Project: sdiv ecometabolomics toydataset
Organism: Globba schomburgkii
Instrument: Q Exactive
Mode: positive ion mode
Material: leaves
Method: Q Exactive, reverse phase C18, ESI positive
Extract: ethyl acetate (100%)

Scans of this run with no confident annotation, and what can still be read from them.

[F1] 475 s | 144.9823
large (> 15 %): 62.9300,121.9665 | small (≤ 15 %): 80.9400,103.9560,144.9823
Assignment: Reads as inorganic or metal-containing ion.

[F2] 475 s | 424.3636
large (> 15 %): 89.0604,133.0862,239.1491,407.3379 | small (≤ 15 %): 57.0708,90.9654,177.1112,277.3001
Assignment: [M+NH4]+ of C22H46O6; probably Laureth-5, CCCCCCCCCCCCOCCOCCOCCOCCOCCO or a near isomer. Class: Organooxygen compounds.
Peak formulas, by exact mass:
- 57.0708 C4H9+
- 239.1491 C10H23O6+
- 407.3379 C22H47O6+ loss of NH3
Possible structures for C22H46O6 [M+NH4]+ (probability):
- Laureth-5, CCCCCCCCCCCCOCCOCCOCCOCCOCCO 28%
- CCCCCCCCCCC(C)OCCOCCOCCOCCOCCO 17%
- CCCCCCCCCC(CC)OCCOCCOCCOCCOCCO 9%
- CCCCCCCC(CCCC)OCCOCCOCCOCCOCCO 4%
- something else 42%

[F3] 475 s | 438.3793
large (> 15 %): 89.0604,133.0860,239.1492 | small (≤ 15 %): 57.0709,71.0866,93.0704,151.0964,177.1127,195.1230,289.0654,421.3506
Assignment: C23H52NO6+; most likely C23H48O6 as [M+NH4]+. No structure assigned. Class: Organooxygen compounds.
Peak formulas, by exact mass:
- 151.0964 C6H15O4+
- 239.1492 C10H23O6+
- 421.3506 C23H49O6+ loss of NH3
Possible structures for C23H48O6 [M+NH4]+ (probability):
- 2-[2-[2-[2-(2-tridecoxyethoxy)ethoxy]ethoxy]ethoxy]ethanol, CCCCCCCCCCCCCOCCOCCOCCOCCOCCO 20%
- CCCCCCCCCCCC(C)OCCOCCOCCOCCOCCO (in silico) 11%
- something else 69%

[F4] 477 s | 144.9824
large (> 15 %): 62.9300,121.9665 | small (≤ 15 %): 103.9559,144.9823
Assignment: Reads as inorganic or metal-containing ion.

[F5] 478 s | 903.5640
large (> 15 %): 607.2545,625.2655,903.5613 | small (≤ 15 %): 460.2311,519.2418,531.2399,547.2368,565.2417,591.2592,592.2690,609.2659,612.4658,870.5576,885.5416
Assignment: C55H75N4O7+; most likely C55H74N4O7 as [M+H]+. No structure assigned. Class: Tetrapyrroles and derivatives. A better scan would help confirm this.
Peak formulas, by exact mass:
- 547.2368 C33H31N4O4+
- 565.2417 C33H33N4O5+
- 591.2592 C35H35N4O5+
- 592.2690 C37H38NO6+
- 607.2545 C35H35N4O6+
- 609.2659 C36H37N2O7+
- 612.4658 C38H62NO5+
- 625.2655 C35H37N4O7+
- 903.5613 precursor
Possible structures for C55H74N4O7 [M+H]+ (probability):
- C=Cc1c(C)c2cc3nc(c4c5nc(cc6[nH]c(cc1[nH]2)c(C)c6CC)C(C)=C5C(=O)OC4(O)C(=O)OC)C(CCC(=O)OCC=C(C)CCCC(C)CCCC(C)CCCC(C)C)C3C 19%
- C=Cc1c(C)c2cc3nc(c4c5[nH]c(cc6nc(cc1[nH]2)C(CO)=C6CC)c(C)c5C(=O)C4(O)C(=O)OC)C(CCC(=O)OCC=C(C)CCCC(C)CCCC(C)CCCC(C)C)C3C (in silico) 7%
- something else 74%

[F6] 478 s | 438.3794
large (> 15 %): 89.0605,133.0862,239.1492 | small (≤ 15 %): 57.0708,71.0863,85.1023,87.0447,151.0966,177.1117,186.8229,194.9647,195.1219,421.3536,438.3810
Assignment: C23H52NO6+; most likely C23H48O6 as [M+NH4]+. No structure assigned. Class: Organooxygen compounds.
Peak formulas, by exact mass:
- 195.1219 C8H19O5+
- 239.1492 C10H23O6+
- 421.3536 C23H49O6+ loss of NH3
- 438.3810 precursor
Possible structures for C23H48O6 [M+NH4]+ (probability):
- 2-[2-[2-[2-(2-tridecoxyethoxy)ethoxy]ethoxy]ethoxy]ethanol, CCCCCCCCCCCCCOCCOCCOCCOCCOCCO 20%
- CCCCCCCCCCCC(C)OCCOCCOCCOCCOCCO (in silico) 11%
- something else 69%

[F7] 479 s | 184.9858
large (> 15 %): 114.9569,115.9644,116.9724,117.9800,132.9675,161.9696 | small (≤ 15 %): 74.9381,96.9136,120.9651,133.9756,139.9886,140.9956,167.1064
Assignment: Reads as inorganic or metal-containing ion.

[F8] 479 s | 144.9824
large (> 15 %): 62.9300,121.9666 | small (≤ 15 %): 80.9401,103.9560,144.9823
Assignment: Reads as inorganic or metal-containing ion.

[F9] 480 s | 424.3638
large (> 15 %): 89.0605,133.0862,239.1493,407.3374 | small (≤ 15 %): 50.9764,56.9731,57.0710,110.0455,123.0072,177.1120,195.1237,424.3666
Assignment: [M+NH4]+ of C22H46O6; probably Laureth-5, CCCCCCCCCCCCOCCOCCOCCOCCOCCO or a near isomer. Class: Organooxygen compounds.
Peak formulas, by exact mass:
- 195.1237 C8H19O5+
- 239.1493 C10H23O6+
- 407.3374 C22H47O6+ loss of NH3
- 424.3666 precursor
Possible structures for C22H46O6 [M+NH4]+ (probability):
- Laureth-5, CCCCCCCCCCCCOCCOCCOCCOCCOCCO 28%
- CCCCCCCCCCC(C)OCCOCCOCCOCCOCCO 17%
- CCCCCCCCCC(CC)OCCOCCOCCOCCOCCO 9%
- CCCCCCCC(CCCC)OCCOCCOCCOCCOCCO 4%
- something else 42%

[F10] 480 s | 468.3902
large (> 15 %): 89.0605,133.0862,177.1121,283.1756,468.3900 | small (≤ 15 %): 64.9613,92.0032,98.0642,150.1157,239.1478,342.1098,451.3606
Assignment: C24H54NO7+; most likely C24H50O7 as [M+NH4]+. No structure assigned. Class: Organooxygen compounds.
Peak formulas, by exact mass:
- 239.1478 C10H23O6+
- 283.1756 C12H27O7+
- 451.3606 C24H51O7+ loss of NH3
- 468.3900 precursor
Possible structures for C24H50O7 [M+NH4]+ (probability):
- Hexaethylene glycol monododecyl ether, CCCCCCCCCCCCOCCOCCOCCOCCOCCOCCO 14%
- CCCCCCCCCCC(C)OCCOCCOCCOCCOCCOCCO (in silico) 10%
- CC(C)CC(C)CC(CC(C)C)OCCOCCOCCOCCOCCOCCO 5%
- something else 71%

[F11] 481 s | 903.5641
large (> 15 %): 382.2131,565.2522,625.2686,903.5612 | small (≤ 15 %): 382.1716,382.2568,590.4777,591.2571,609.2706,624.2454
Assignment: C55H75N4O7+; most likely C55H74N4O7 as [M+H]+. No structure assigned. Class: Tetrapyrroles and derivatives. A better scan would help confirm this.
Peak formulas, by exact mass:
- 382.2131 C22H28N3O3+
- 591.2571 C35H35N4O5+
- 609.2706 C35H37N4O6+
- 625.2686 C35H37N4O7+
- 903.5612 precursor
Possible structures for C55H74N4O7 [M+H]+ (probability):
- C=Cc1c(C)c2cc3nc(c4c5nc(cc6[nH]c(cc1[nH]2)c(C)c6CC)C(C)=C5C(=O)OC4(O)C(=O)OC)C(CCC(=O)OCC=C(C)CCCC(C)CCCC(C)CCCC(C)C)C3C 19%
- C=Cc1c(C)c2cc3nc(c4c5[nH]c(cc6nc(cc1[nH]2)C(CO)=C6CC)c(C)c5C(=O)C4(O)C(=O)OC)C(CCC(=O)OCC=C(C)CCCC(C)CCCC(C)CCCC(C)C)C3C (in silico) 7%
- something else 74%

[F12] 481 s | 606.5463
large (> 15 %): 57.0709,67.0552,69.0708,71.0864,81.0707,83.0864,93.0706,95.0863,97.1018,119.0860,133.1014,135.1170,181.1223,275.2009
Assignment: Best ion formula, uncertain: C38H72NO4+.
Peak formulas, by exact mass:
- 57.0709 C4H9+
- 67.0552 C5H7+
- 69.0708 C5H9+
- 71.0864 C5H11+
- 81.0707 C6H9+
- 83.0864 C6H11+
- 93.0706 C7H9+
- 95.0863 C7H11+
- 97.1018 C7H13+
- 119.0860 C9H11+
- 133.1014 C10H13+
- 135.1170 C10H15+
- 181.1223 C11H17O2+
- 275.2009 C18H27O2+
Possible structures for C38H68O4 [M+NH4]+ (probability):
- Mayolene-20, CCC=CCC=CC(C=CCCCCCCCC(=O)O)OC(=O)CCCCCCCCCCCCCCCCCCC 10%
- 9-docosanoyloxyhexadeca-7,10,13-trienoic acid, CCC=CCC=CC(C=CCCCCCC(=O)O)OC(=O)CCCCCCCCCCCCCCCCCCCCC 4%
- something else 86%

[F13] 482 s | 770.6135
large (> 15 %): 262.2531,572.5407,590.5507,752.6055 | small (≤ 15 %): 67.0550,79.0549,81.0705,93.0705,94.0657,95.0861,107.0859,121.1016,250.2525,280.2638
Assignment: Probably HexCer 38:2;O3, C44H83NO9, as [M+H]+.
Peak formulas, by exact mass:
- 67.0550 C5H7+
- 79.0549 C6H7+
- 81.0705 C6H9+
- 93.0705 C7H9+
- 94.0657 C6H8N+
- 95.0861 C7H11+
- 107.0859 C8H11+
- 121.1016 C9H13+
- 250.2525 C17H32N+
- 262.2531 C18H32N+
- 280.2638 C18H34NO+
- 572.5407 C38H70NO2+
- 590.5507 C38H72NO3+
- 752.6055 C44H82NO8+ loss of H2O

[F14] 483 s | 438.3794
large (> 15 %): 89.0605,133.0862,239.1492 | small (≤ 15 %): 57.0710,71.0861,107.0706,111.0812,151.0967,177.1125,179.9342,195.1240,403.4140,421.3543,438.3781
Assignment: C23H52NO6+; most likely C23H48O6 as [M+NH4]+. No structure assigned. Class: Organooxygen compounds.
Peak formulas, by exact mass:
- 151.0967 C6H15O4+
- 239.1492 C10H23O6+
- 421.3543 C23H49O6+ loss of NH3
- 438.3781 precursor
Possible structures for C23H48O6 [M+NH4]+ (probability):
- 2-[2-[2-[2-(2-tridecoxyethoxy)ethoxy]ethoxy]ethoxy]ethanol, CCCCCCCCCCCCCOCCOCCOCCOCCOCCO 20%
- CCCCCCCCCCCC(C)OCCOCCOCCOCCOCCO (in silico) 11%
- something else 69%

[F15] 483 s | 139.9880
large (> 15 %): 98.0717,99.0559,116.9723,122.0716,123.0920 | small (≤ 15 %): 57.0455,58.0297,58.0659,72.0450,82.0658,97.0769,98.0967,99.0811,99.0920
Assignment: Reads as inorganic or metal-containing ion. A better scan would help confirm this.

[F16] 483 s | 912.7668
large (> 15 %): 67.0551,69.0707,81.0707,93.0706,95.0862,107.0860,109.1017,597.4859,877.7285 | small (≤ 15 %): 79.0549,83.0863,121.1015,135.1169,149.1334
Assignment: C57H102NO7+; most likely C57H98O7 as [M+NH4]+. No structure assigned. Class: Glycerolipids.
Peak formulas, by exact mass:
- 67.0551 C5H7+
- 69.0707 C5H9+
- 79.0549 C6H7+
- 81.0707 C6H9+
- 83.0863 C6H11+
- 93.0706 C7H9+
- 95.0862 C7H11+
- 107.0860 C8H11+
- 109.1017 C8H13+
- 121.1015 C9H13+
- 135.1169 C10H15+
- 149.1334 C11H17+
- 597.4859 C39H65O4+
- 877.7285 C57H97O6+ loss of H2O + NH3

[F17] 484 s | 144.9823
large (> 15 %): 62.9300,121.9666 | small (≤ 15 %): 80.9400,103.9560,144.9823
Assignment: Reads as inorganic or metal-containing ion.

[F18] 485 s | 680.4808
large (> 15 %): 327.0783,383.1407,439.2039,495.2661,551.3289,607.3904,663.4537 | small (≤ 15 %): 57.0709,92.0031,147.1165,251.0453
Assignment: Likely Tris(2,4-di-tert-butylphenyl)phosphate, CC(C)(C)c1ccc(OP(=O)(Oc2ccc(C(C)(C)C)cc2C(C)(C)C)Oc2ccc(C(C)(C)C)cc2C(C)(C)C)c(C(C)(C)C)c1 (C42H63O4P, [M+NH4]+). Class: Organic phosphoric acids and derivatives.
Peak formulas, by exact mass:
- 57.0709 C4H9+
- 327.0783 C18H16O4P+
- 383.1407 C22H24O4P+
- 439.2039 C26H32O4P+
- 495.2661 C30H40O4P+
- 551.3289 C34H48O4P+
- 607.3904 C38H56O4P+ loss of C4H11N
- 663.4537 C42H64O4P+ loss of NH3
Possible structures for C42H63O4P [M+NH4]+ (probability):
- Tris(2,4-di-tert-butylphenyl)phosphate, CC(C)(C)c1ccc(OP(=O)(Oc2ccc(C(C)(C)C)cc2C(C)(C)C)Oc2ccc(C(C)(C)C)cc2C(C)(C)C)c(C(C)(C)C)c1 84%
- something else 16%

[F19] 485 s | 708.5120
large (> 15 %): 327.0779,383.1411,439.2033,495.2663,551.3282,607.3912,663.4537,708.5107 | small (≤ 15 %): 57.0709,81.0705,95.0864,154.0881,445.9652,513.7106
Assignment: Neutral losses: C2H7N to 663.4537. Fragments with one fitting formula: 57.0709 C4H9+. Formula: undetermined. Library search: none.

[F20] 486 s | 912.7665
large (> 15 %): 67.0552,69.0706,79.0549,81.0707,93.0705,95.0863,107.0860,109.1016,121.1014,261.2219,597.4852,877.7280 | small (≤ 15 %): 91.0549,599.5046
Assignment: C57H102NO7+; most likely C57H98O7 as [M+NH4]+. No structure assigned. Class: Glycerolipids.
Peak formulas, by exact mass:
- 67.0552 C5H7+
- 69.0706 C5H9+
- 79.0549 C6H7+
- 81.0707 C6H9+
- 91.0549 C7H7+
- 93.0705 C7H9+
- 95.0863 C7H11+
- 107.0860 C8H11+
- 109.1016 C8H13+
- 121.1014 C9H13+
- 261.2219 C18H29O+
- 597.4852 C39H65O4+
- 599.5046 C39H67O4+
- 877.7280 C57H97O6+ loss of H2O + NH3

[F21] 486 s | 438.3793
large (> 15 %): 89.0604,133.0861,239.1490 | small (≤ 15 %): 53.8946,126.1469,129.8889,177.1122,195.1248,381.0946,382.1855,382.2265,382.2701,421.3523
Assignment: C23H52NO6+; most likely C23H48O6 as [M+NH4]+. No structure assigned. Class: Organooxygen compounds.
Peak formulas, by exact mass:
- 239.1490 C10H23O6+
- 421.3523 C23H49O6+ loss of NH3
Possible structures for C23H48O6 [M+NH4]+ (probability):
- 2-[2-[2-[2-(2-tridecoxyethoxy)ethoxy]ethoxy]ethoxy]ethanol, CCCCCCCCCCCCCOCCOCCOCCOCCOCCO 13%
- CCCCCCCCCCCC(C)OCCOCCOCCOCCOCCO (in silico) 8%
- CCCCCCCC(CCCCC)OCCOCCOCCOCCOCCO 3%
- something else 76%

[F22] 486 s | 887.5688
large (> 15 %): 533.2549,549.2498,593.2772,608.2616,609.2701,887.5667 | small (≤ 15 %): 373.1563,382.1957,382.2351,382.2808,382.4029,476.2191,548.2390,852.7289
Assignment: Best ion formula, uncertain: C55H75N4O6+. Class: Tetrapyrroles and derivatives.
Peak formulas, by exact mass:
- 373.1563 C23H21N2O3+
- 382.1957 C18H28N3O6+
- 382.2351 C19H32N3O5+
- 382.4029 C25H52NO+
- 476.2191 C27H30N3O5+
- 533.2549 C33H33N4O3+
- 548.2390 C33H32N4O4+•
- 549.2498 C33H33N4O4+
- 593.2772 C35H37N4O5+
- 608.2616 C35H36N4O6+•
- 609.2701 C35H37N4O6+
- 887.5667 precursor
Possible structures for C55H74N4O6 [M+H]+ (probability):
- Bacteriochlorophyll B, CC=C1c2cc3[nH]c4c(c3C)C(=O)C(C(=O)OC)c4c3nc(cc4[nH]c(cc(n2)C1C)c(C(C)=O)c4C)C(C)C3CCC(=O)OCC=C(C)CCCC(C)CCCC(C)CCCC(C)C 10%
- C=Cc1c(=CO)c2cc3nc(c4c5nc(cc6[nH]c(cc1[nH]2)c(C)c6CC)=C(C)C5=C(O)C4C(=O)OC)C(CCC(=O)OCC=C(C)CCCC(C)CCCC(C)CCCC(C)C)C3C 6%
- C=Cc1c(C)c2cc3nc(c4c5[nH]c(cc6nc(cc1[nH]2)C(C)(CC)C6=O)c(C)c5C(=O)C4C(=O)OC)C(CCC(=O)OCC=C(C)CCCC(C)CCCC(C)CCCC(C)C)C3C 6%
- C=Cc1c(C)c2cc3nc(c4c5[nH]c(cc6nc(cc1[nH]2)C(=O)C6(C)CC)c(C)c5C(=O)C4C(=O)OC)C(CCC(=O)OCC=C(C)CCCC(C)CCCC(C)CCCC(C)C)C3C 5%
- C=Cc1c(C)c2cc3nc(c4c5[nH]c(cc6nc(cc1[nH]2)C(=CO)C6CC)c(C)c5C(=O)C4C(=O)OC)C(CCC(=O)OCC=C(C)CCCC(C)CCCC(C)CCCC(C)C)C3C 4%
- something else 69%

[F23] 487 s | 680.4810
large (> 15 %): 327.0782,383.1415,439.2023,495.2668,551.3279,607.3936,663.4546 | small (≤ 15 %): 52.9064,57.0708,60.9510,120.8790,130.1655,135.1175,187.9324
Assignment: Likely Tris(2,4-di-tert-butylphenyl)phosphate, CC(C)(C)c1ccc(OP(=O)(Oc2ccc(C(C)(C)C)cc2C(C)(C)C)Oc2ccc(C(C)(C)C)cc2C(C)(C)C)c(C(C)(C)C)c1 (C42H63O4P, [M+NH4]+). Class: Organic phosphoric acids and derivatives.
Peak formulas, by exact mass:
- 57.0708 C4H9+
- 135.1175 C10H15+
- 327.0782 C18H16O4P+
- 383.1415 C22H24O4P+
- 439.2023 C26H32O4P+
- 495.2668 C30H40O4P+
- 551.3279 C34H48O4P+
- 607.3936 C38H56O4P+ loss of C4H11N
- 663.4546 C42H64O4P+ loss of NH3
Possible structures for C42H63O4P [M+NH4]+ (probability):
- Tris(2,4-di-tert-butylphenyl)phosphate, CC(C)(C)c1ccc(OP(=O)(Oc2ccc(C(C)(C)C)cc2C(C)(C)C)Oc2ccc(C(C)(C)C)cc2C(C)(C)C)c(C(C)(C)C)c1 83%
- something else 17%

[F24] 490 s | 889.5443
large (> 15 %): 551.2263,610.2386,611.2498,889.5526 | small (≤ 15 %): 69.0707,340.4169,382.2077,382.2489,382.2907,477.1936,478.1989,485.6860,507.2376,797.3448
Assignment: C54H73N4O7+; most likely C54H72N4O7 as [M+H]+. No structure assigned. Class: Tetrapyrroles and derivatives. A better scan would help confirm this.
Peak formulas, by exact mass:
- 382.2489 C23H32N3O2+
- 382.2907 C17H40N3O6+
- 551.2263 C32H31N4O5+
- 611.2498 C34H35N4O7+
- 889.5526 precursor

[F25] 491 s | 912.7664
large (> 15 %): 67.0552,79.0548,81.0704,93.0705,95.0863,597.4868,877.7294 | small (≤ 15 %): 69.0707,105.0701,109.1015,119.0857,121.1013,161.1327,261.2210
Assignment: C57H102NO7+; most likely C57H98O7 as [M+NH4]+. No structure assigned. Class: Glycerolipids.
Peak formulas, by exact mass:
- 67.0552 C5H7+
- 69.0707 C5H9+
- 79.0548 C6H7+
- 81.0704 C6H9+
- 93.0705 C7H9+
- 95.0863 C7H11+
- 105.0701 C8H9+
- 109.1015 C8H13+
- 119.0857 C9H11+
- 121.1013 C9H13+
- 161.1327 C12H17+
- 261.2210 C18H29O+
- 597.4868 C39H65O4+
- 877.7294 C57H97O6+ loss of H2O + NH3

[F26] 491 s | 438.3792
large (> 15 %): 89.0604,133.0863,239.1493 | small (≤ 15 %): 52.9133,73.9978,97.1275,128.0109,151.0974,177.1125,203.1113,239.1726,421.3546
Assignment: C23H52NO6+; most likely C23H48O6 as [M+NH4]+. No structure assigned. Class: Organooxygen compounds.
Peak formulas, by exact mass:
- 239.1493 C10H23O6+
- 421.3546 C23H49O6+ loss of NH3
Possible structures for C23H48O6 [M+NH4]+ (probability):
- 2-[2-[2-[2-(2-tridecoxyethoxy)ethoxy]ethoxy]ethoxy]ethanol, CCCCCCCCCCCCCOCCOCCOCCOCCOCCO 20%
- CCCCCCCCCCCC(C)OCCOCCOCCOCCOCCO (in silico) 11%
- something else 69%

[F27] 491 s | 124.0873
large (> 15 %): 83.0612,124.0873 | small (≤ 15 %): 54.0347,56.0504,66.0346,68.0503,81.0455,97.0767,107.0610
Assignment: The ion is C6H10N3+. A better scan would help confirm this.
Peak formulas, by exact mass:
- 54.0347 C3H4N+ loss of C3H6N2
- 56.0504 C3H6N+ loss of C3H4N2
- 81.0455 C4H5N2+ loss of C2H5N
- 83.0612 C4H7N2+ loss of C2H3N
- 107.0610 C6H7N2+ loss of NH3
- 124.0873 precursor

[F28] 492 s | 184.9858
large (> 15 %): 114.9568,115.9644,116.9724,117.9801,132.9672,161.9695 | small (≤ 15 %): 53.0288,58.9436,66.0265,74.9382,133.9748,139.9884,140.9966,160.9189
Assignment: Reads as inorganic or metal-containing ion.

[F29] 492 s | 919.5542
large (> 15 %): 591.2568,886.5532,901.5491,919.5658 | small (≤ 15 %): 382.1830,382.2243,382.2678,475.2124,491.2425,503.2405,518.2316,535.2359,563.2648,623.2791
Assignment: C55H75N4O8+; most likely C55H74N4O8 as [M+H]+. No structure assigned. A better scan would help confirm this.
Peak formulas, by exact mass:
- 382.1830 C26H24NO2+
- 382.2243 C20H32NO6+
- 591.2568 C32H37N3O8+•
- 623.2791 C37H39N2O7+
- 901.5491 C55H73N4O7+ loss of H2O
- 919.5658 precursor
